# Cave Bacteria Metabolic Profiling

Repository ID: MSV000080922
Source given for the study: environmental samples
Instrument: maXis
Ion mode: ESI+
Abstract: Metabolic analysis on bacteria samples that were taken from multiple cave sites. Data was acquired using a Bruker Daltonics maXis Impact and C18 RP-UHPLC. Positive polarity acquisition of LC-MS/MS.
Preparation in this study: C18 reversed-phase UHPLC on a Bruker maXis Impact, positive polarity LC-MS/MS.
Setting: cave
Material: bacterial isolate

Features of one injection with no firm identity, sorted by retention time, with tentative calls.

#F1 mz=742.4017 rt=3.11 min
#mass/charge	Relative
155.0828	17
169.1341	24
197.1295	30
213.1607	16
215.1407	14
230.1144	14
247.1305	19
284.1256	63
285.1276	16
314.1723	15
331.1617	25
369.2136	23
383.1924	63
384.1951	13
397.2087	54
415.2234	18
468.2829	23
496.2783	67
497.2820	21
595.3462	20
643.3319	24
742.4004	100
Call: [M+H]+ of C33H55N7O12; a weak lead is CCC(C)C(NC(=O)C(CCC(=O)O)NC(=O)CNC(=O)C1CCCN1C(=O)C(N)C(C)C)C(=O)NC(C(=O)NC(CCC(=O)O)C(=O)O)C(C)C or something close to it.
Chance of each structure for C33H55N7O12 [M+H]+: CCC(C)C(NC(=O)C(CCC(=O)O)NC(=O)CNC(=O)C1CCCN1C(=O)C(N)C(C)C)C(=O)NC(C(=O)NC(CCC(=O)O)C(=O)O)C(C)C 60%; CC(C)CC(NC(=O)C(CCC(=O)O)NC(=O)CNC(=O)C1CCCN1C(=O)C(N)C(C)C)C(=O)NC(C(=O)NC(CCC(=O)O)C(=O)O)C(C)C (in silico) 3%; none of these 37%
Peak assignments: 155.0828 = C7H11N2O2+; 169.1341 = C9H17N2O+; 197.1295 = C10H17N2O2+; 213.1607 = C11H21N2O2+; 643.3319 = C28H47N6O11+ loss of C5H9NO; 742.4004 = precursor

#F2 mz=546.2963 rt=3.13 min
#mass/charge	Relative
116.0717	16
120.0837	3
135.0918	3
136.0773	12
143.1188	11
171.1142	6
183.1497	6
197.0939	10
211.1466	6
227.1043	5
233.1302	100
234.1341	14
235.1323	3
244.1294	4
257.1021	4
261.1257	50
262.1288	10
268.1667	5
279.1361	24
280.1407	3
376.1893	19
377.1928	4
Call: [M+H]+ of C27H39N5O7; a weak lead is CC(N)C(=O)NC(C(=O)N1CCCC1C(=O)NC(Cc1ccc(O)cc1)C(=O)N1CCCC1C(=O)O)C(C)C or something close to it.
Chance of each structure for C27H39N5O7 [M+H]+: CC(N)C(=O)NC(C(=O)N1CCCC1C(=O)NC(Cc1ccc(O)cc1)C(=O)N1CCCC1C(=O)O)C(C)C 62%; none of these 38%
Peak assignments: 116.0717 = C5H10NO2+; 136.0773 = C8H10NO+; 143.1188 = C7H15N2O+; 171.1142 = C8H15N2O2+; 183.1497 = C10H19N2O+

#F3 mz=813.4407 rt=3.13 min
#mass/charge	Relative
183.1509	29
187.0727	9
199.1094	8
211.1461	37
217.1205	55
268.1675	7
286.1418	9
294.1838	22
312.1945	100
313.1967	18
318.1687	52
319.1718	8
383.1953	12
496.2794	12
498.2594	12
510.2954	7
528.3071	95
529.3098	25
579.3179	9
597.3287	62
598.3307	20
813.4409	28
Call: Ion formula probably C36H61N8O13+. This scan alone may not settle the call.
Peak assignments: 183.1509 = C10H19N2O+; 199.1094 = C9H15N2O3+; 813.4409 = precursor

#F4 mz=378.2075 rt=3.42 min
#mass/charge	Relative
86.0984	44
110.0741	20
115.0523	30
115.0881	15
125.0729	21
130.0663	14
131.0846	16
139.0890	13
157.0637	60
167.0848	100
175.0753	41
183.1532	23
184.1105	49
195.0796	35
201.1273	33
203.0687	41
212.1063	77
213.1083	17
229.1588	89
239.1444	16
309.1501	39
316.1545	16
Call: By mass alone: 125.0729 C6H9N2O+, 115.0881 C5H11N2O+, 86.0984 C5H12N+. Possible markers: 86.0984 (leucine or isoleucine immonium).

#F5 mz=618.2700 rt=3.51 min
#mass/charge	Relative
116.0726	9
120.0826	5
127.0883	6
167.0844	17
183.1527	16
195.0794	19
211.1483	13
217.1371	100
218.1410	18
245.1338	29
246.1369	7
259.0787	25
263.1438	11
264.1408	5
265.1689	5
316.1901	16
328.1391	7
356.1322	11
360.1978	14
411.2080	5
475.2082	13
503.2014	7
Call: By mass alone: 127.0883 C6H11N2O+, 116.0726 C5H10NO2+.

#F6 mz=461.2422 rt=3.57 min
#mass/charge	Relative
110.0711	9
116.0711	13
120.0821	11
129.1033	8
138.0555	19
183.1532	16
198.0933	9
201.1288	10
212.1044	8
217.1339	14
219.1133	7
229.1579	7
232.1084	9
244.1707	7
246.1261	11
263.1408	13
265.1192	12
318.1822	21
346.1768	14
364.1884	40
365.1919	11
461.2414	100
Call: By mass alone: 116.0711 C5H10NO2+. Candidate ion formulas, none certain: C28H33N2O4+, score 0.14.

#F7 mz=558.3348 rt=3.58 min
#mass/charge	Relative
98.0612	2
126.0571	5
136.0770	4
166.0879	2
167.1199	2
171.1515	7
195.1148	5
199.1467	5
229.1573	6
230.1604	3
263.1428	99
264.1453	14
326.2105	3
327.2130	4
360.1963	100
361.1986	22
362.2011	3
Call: Likely CC(C)C(N)C(=O)NC(C(=O)N1CCCC1C(=O)N1CCCC1C(=O)NC(Cc1ccccc1)C(=O)O)C(C)C or a close isomer (C29H43N5O6, [M+H]+).
Chance of each structure for C29H43N5O6 [M+H]+: CC(C)C(N)C(=O)NC(C(=O)N1CCCC1C(=O)N1CCCC1C(=O)NC(Cc1ccccc1)C(=O)O)C(C)C 78%; none of these 22%
Peak assignments: 199.1467 = C15H19+; 263.1428 = C19H19O+; 360.1963 = C19H26N3O4+ loss of C10H18N2O2

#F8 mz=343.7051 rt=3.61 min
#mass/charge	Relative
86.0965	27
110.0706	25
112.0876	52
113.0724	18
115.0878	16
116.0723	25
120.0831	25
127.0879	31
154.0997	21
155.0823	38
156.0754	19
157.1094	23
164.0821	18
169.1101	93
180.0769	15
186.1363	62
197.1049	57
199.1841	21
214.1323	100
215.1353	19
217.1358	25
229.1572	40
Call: By mass alone: 116.0723 C5H10NO2+, 115.0878 C5H11N2O+, 113.0724 C5H9N2O+, 86.0965 C5H12N+. Possible markers: 86.0965 (leucine or isoleucine immonium).

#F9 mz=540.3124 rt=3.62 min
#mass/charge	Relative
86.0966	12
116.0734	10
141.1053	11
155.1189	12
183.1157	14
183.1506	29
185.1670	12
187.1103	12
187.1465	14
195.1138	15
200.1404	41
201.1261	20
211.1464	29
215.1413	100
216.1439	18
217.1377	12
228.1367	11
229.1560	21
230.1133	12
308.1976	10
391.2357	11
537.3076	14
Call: Ion formula probably C29H42N5O5+. This ion alone may not settle the call.
Peak assignments: 86.0966 = C5H12N+; 155.1189 = C8H15N2O+; 183.1157 = C14H15+; 183.1506 = C10H19N2O+; 185.1670 = C10H21N2O+; 187.1465 = C14H19+; 195.1138 = C10H15N2O2+; 200.1404 = C9H18N3O2+; 229.1560 = C11H21N2O3+; 230.1133 = C9H16N3O4+

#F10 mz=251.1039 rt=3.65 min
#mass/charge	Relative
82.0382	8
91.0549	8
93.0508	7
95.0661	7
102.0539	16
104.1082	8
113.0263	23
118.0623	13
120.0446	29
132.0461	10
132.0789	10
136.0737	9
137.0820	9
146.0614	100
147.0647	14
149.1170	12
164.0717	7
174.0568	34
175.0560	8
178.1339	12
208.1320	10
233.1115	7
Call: Likely formula C12H14N2O4 ([M+H]+, ion C12H15N2O4+).
Peak assignments: 91.0549 = C7H7+ loss of C5H8N2O4; 102.0539 = C4H8NO2+ loss of C8H7NO2; 120.0446 = C7H6NO+ loss of C5H9NO3; 132.0461 = C8H6NO+ loss of C4H9NO3; 146.0614 = C9H8NO+ loss of C3H7NO3; 164.0717 = C9H10NO2+ loss of C3H5NO2; 174.0568 = C10H8NO2+ loss of C2H7NO2

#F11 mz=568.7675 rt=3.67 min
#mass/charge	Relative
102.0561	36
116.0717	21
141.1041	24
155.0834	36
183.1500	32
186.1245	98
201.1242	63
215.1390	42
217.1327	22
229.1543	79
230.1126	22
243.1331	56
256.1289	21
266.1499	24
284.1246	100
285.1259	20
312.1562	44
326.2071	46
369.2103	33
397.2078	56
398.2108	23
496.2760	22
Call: By mass alone: 141.1041 C7H13N2O+, 116.0717 C5H10NO2+, 102.0561 C4H8NO2+.

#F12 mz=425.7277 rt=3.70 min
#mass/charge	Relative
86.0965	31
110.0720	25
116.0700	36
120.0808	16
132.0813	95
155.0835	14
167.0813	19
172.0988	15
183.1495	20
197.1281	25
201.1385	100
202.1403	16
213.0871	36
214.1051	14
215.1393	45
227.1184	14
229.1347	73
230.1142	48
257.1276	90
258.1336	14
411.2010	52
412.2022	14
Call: By mass alone: 116.0700 C5H10NO2+, 86.0965 C5H12N+. Possible markers: 86.0965 (leucine or isoleucine immonium).

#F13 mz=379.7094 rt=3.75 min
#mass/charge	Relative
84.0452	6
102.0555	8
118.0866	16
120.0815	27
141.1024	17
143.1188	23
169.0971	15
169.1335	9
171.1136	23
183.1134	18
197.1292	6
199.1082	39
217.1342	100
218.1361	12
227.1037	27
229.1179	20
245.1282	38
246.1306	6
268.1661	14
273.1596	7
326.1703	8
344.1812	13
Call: By mass alone: 118.0866 C5H12NO2+, 102.0555 C4H8NO2+, 84.0452 C4H6NO+.

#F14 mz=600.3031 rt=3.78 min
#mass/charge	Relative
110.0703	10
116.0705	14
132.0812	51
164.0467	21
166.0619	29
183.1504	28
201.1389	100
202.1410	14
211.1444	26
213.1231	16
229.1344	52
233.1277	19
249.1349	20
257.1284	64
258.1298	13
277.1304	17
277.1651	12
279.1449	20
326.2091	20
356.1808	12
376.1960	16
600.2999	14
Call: By mass alone: 116.0705 C5H10NO2+.

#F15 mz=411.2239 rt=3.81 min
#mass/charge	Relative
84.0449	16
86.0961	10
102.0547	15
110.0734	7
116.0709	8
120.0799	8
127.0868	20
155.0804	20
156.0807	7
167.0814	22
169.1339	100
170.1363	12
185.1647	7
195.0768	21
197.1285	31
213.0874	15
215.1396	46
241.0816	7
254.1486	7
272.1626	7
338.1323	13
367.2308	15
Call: By mass alone: 116.0709 C5H10NO2+, 102.0547 C4H8NO2+, 86.0961 C5H12N+.

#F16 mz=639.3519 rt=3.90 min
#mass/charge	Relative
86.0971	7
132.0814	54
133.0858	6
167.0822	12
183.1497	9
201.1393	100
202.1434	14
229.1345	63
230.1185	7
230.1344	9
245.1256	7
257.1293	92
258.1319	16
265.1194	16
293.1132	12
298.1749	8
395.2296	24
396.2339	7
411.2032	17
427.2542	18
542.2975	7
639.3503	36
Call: Likely formula C33H46N6O7 ([M+H]+, ion C33H47N6O7+).
Peak assignments: 86.0971 = C5H12N+; 132.0814 = C9H10N+; 167.0822 = C8H11N2O2+; 183.1497 = C10H19N2O+; 201.1393 = C13H17N2+; 229.1345 = C14H17N2O+; 230.1185 = C14H16NO2+; 245.1256 = C9H17N4O4+; 257.1293 = C15H17N2O2+; 542.2975 = C28H40N5O6+ loss of C5H7NO; 639.3503 = precursor

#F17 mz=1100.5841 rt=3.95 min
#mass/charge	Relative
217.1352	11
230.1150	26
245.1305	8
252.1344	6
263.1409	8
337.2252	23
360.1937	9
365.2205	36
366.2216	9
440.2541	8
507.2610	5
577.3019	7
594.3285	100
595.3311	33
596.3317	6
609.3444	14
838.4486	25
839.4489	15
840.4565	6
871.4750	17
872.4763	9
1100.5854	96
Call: Ion formula C55H78N11O13+; adduct and structure open. Likely class: Carboxylic acids and derivatives.
Peak assignments: 217.1352 = C13H17N2O+; 1100.5854 = precursor

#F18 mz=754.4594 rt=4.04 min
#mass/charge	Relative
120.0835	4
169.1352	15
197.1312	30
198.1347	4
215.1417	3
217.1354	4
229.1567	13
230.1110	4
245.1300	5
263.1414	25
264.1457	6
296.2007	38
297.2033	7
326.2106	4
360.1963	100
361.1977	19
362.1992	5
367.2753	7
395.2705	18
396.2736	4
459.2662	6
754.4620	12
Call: Likely formula C39H59N7O8 ([M+H]+, ion C39H60N7O8+).
Chance of each structure for C39H59N7O8 [M+H]+: CC(C)C(N)C(=O)N1CCCC1C(=O)NC(C(=O)NC(C(=O)N1CCCC1C(=O)N1CCCC1C(=O)NC(Cc1ccccc1)C(=O)O)C(C)C)C(C)C (in silico) 12%; none of these 88%
Peak assignments: 169.1352 = C9H17N2O+; 197.1312 = C15H17+; 217.1354 = C13H17N2O+; 296.2007 = C20H26NO+; 367.2753 = C24H35N2O+

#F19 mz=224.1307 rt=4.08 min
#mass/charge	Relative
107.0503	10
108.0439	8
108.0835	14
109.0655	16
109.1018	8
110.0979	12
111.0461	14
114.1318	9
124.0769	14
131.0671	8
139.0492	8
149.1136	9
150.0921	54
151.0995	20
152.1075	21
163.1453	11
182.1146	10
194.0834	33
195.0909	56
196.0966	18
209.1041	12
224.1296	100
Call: Ion formula probably C12H18NO3+. This scan alone may not settle the call.
Peak assignments: 107.0503 = C7H7O+ loss of C5H11NO2; 108.0439 = C6H6NO+ loss of C6H12O2; 109.0655 = C7H9O+ loss of C5H9NO2; 109.1018 = C8H13+ loss of C4H5NO3; 110.0979 = C7H12N+ loss of C5H6O3; 111.0461 = C6H7O2+ loss of C6H11NO; 124.0769 = C7H10NO+ loss of C5H8O2; 150.0921 = C9H12NO+ loss of C3H6O2; 152.1075 = C9H14NO+ loss of C3H4O2; 194.0834 = C10H12NO3+ loss of C2H6; 224.1296 = precursor

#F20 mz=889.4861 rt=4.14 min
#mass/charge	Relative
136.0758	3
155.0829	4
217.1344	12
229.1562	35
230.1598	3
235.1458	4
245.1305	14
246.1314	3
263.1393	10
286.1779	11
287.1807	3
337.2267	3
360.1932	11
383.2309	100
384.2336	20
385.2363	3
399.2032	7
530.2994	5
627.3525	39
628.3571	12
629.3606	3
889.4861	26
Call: [M+H]+ of C46H64N8O10; a weak lead is CCC(C)C(NC(=O)C1CCCN1C(=O)CNC(=O)C1CCCN1C(=O)C(Cc1ccccc1)NC(=O)C1CCCN1C(=O)C(Cc1ccc(O)cc1)NC(=O)C(N)C(C)C)C(=O)O or something close to it. Likely class: Carboxylic acids and derivatives.
Chance of each structure for C46H64N8O10 [M+H]+: CCC(C)C(NC(=O)C1CCCN1C(=O)CNC(=O)C1CCCN1C(=O)C(Cc1ccccc1)NC(=O)C1CCCN1C(=O)C(Cc1ccc(O)cc1)NC(=O)C(N)C(C)C)C(=O)O 38%; none of these 62%
Peak assignments: 217.1344 = C13H17N2O+; 889.4861 = precursor

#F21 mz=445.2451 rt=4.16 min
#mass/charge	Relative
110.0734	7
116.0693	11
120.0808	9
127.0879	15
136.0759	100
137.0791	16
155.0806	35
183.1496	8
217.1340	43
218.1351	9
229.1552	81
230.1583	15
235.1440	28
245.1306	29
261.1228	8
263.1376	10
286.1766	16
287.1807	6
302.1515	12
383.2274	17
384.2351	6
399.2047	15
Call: Losses from the precursor: C2H6O to 399.2047. By mass alone: 116.0693 C5H10NO2+. Candidate ion formulas, none certain: C23H33N4O5+, score 0.09.

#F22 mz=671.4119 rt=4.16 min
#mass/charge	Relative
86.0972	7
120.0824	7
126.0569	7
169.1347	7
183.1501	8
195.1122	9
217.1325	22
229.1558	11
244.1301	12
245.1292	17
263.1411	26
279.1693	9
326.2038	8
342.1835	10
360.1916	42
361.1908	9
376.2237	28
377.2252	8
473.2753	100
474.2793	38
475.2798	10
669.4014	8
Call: [M+H]+ of C35H54N6O7; a weak lead is CC(C)CC(NC(=O)C(Cc1ccccc1)NC(=O)C1CCCN1C(=O)C1CCCN1C(=O)C(NC(=O)C(N)C(C)C)C(C)C)C(=O)O or something close to it.
Chance of each structure for C35H54N6O7 [M+H]+: CC(C)CC(NC(=O)C(Cc1ccccc1)NC(=O)C1CCCN1C(=O)C1CCCN1C(=O)C(NC(=O)C(N)C(C)C)C(C)C)C(=O)O 55%; CCC(C)C(NC(=O)C(Cc1ccccc1)NC(=O)C1CCCN1C(=O)C1CCCN1C(=O)C(NC(=O)C(N)C(C)C)C(C)C)C(=O)O (in silico) 5%; none of these 40%
Peak assignments: 86.0972 = C5H12N+; 120.0824 = C8H10N+; 126.0569 = C6H8NO2+; 169.1347 = C9H17N2O+; 183.1501 = C10H19N2O+; 195.1122 = C10H15N2O2+; 217.1325 = C13H17N2O+; 229.1558 = C11H21N2O3+; 244.1301 = C10H18N3O4+; 245.1292 = C14H17N2O2+
